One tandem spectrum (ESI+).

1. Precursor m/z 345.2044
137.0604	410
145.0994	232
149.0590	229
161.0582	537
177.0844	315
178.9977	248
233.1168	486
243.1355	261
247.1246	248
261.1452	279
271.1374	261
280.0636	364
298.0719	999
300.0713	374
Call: Ion formula probably C21H29O4+. This spectrum alone may not be enough to confirm it. Some main peaks are unassigned, so the spectrum may be mixed. Retention 5.5 min.

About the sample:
Organisms in the study include: Homo sapiens, Rattus norvegicus
Mass spectrometer: maXis
Preparation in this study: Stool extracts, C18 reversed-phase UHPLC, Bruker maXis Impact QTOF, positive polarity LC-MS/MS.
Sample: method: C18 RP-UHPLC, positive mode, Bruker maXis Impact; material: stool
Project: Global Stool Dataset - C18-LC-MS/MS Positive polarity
